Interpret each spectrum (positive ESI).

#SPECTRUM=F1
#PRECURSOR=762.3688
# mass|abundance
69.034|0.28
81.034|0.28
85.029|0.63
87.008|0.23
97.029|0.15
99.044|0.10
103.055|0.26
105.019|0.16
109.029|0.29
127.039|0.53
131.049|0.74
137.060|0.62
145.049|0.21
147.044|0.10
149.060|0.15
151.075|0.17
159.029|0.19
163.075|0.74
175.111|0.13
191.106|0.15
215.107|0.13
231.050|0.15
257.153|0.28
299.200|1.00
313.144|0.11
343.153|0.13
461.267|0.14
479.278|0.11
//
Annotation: Small ions: 159.029 C6H7O5+, 127.039 C6H7O3+, 109.029 C6H5O2+, 105.019 C3H5O4+, 103.055 C8H7+, 99.044 C5H7O2+, 97.029 C5H5O2+, 87.008 C3H3O3+, 85.029 C4H5O2+, 81.034 C5H5O+. Formula: undetermined. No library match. CE 27.5.

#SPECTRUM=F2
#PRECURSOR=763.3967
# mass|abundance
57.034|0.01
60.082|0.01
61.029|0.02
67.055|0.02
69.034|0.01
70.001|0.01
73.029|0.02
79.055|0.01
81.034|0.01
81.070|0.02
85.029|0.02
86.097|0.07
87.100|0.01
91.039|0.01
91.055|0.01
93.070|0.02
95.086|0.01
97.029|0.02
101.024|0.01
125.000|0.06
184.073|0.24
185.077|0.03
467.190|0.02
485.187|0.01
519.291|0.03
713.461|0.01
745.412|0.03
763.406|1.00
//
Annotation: Small ions: 101.024 C4H5O3+, 97.029 C5H5O2+, 93.070 C7H9+, 91.055 C7H7+, 86.097 C5H12N+, 85.029 C4H5O2+, 81.070 C6H9+, 81.034 C5H5O+, 79.055 C6H7+. Formula: undetermined. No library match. CE 27.5.

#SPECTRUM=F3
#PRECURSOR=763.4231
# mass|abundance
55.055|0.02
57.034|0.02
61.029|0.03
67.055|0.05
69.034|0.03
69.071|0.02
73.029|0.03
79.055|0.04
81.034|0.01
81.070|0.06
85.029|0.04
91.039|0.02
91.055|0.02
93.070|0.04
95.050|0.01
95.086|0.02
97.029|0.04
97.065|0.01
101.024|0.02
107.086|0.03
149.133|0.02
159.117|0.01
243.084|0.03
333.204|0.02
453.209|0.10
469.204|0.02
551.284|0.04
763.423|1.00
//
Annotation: Small ions: 159.117 C12H15+, 149.133 C11H17+, 107.086 C8H11+, 101.024 C4H5O3+, 97.065 C6H9O+, 97.029 C5H5O2+, 95.086 C7H11+, 95.050 C6H7O+, 93.070 C7H9+, 91.055 C7H7+, 91.039 C3H7O3+, 85.029 C4H5O2+, 81.070 C6H9+, 79.055 C6H7+. Often a marker: 91.055 (benzyl or tropylium); isomers are possible. Formula: undetermined. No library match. CE 27.5.

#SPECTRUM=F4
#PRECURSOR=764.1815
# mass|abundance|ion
79.055|0.01|
89.039|0.08|C7H5+
107.049|0.02|
117.034|0.09|C8H5O+
135.044|0.18|C8H7O2+
145.028|0.12|C9H5O2+
163.039|1.00|C9H7O3+
164.042|0.02|
313.070|0.01|
359.075|0.03|
//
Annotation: Best ion formula, uncertain: C37H34NO17+. (p = 0.84). CE 27.5.

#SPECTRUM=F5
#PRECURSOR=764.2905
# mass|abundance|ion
95.050|0.01|
103.055|0.39|C8H7+
131.049|1.00|C9H7O+
132.052|0.02|
137.059|0.02|
163.039|0.03|
163.075|0.38|C10H11O2+
//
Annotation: Best ion formula, uncertain: C40H46NO14+. (p = 0.57). CE 27.5.

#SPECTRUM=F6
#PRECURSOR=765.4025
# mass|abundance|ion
94.861|0.01|
96.019|0.02|
109.027|0.02|C4H6NaO2+
163.040|0.01|C9H7O3+
180.112|0.01|
187.075|0.02|C12H11O2+
209.114|0.09|C10H18NaO3+
223.131|0.03|C11H20NaO3+
245.116|0.06|C13H18NaO3+
265.178|0.04|C14H26NaO3+
335.255|0.05|C19H36NaO3+
337.234|0.08|C18H34NaO4+
351.250|0.03|C19H36NaO4+
399.712|0.02|
498.335|0.05|C31H46O5+•
499.340|0.05|C29H48NaO5+
516.343|0.23|C29H49NaO6+•
517.348|0.19|
679.402|0.02|C35H60NaO11+ (loss of C3H2O3)
703.407|0.03|
721.414|0.16|C37H62NaO12+ (loss of CO2)
747.393|0.10|C38H60NaO13+ (loss of H2O)
765.402|1.00|precursor
//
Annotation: Best ion formula, uncertain: C38H62NaO14+. (p = 0.70). CE 27.5.

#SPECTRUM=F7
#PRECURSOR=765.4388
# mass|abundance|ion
57.034|0.02|C3H5O+
61.029|0.06|C2H5O2+
67.055|0.05|C5H7+
69.034|0.05|C4H5O+
69.071|0.01|C5H9+
73.029|0.05|C3H5O2+
79.055|0.03|C6H7+
81.034|0.03|C5H5O+
81.070|0.05|C6H9+
91.040|0.03|C3H7O3+
91.055|0.03|C7H7+
93.070|0.04|C7H9+
95.086|0.03|C7H11+
97.029|0.05|C5H5O2+
101.024|0.02|C4H5O3+
105.071|0.02|C8H9+
107.086|0.02|C8H11+
109.102|0.01|C8H13+
121.102|0.04|C9H13+
127.039|0.01|C6H7O3+
243.084|0.02|C9H16NaO6+
269.136|0.02|C12H22NaO5+
335.259|0.01|C21H35O3+
443.190|0.04|C19H32NaO10+
487.216|0.04|C21H36NaO11+
519.293|0.09|C27H44NaO8+
721.413|0.02|C37H62NaO12+ (loss of C2H4O)
765.438|1.00|precursor
//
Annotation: C39H66NaO13+; most likely C39H66O13 as [M+Na]+. No structure assigned. (p = 0.81). CE 27.5.

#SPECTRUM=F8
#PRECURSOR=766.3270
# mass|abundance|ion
65.039|0.05|C5H5+
110.037|0.04|
111.044|0.06|C6H7O2+
123.044|0.05|C7H7O2+
125.060|0.06|C7H9O2+
137.060|0.05|C8H9O2+
139.039|0.05|C7H7O3+
153.055|0.14|C8H9O3+
165.055|0.05|C9H9O3+
167.070|0.08|C9H11O3+
169.050|0.14|C8H9O4+
193.050|0.07|C10H9O4+
211.060|0.23|C10H11O5+
221.060|0.06|C15H9O2+
240.078|0.05|
249.055|0.06|C16H9O3+
253.086|0.09|C16H13O3+
267.066|0.04|C16H11O4+
283.096|0.05|
295.060|0.08|C17H11O5+
299.127|0.05|C18H19O4+
309.112|0.05|C19H17O4+
313.107|0.07|C18H17O5+
323.055|0.14|C18H11O6+
327.122|0.19|C19H19O5+
359.149|1.00|C20H23O6+
371.149|0.10|C21H23O6+
389.159|0.05|C21H25O7+
//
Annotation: C37H52NO16+; most likely C37H48O16 as [M+NH4]+. No structure assigned. (p = 0.84). CE 27.5.
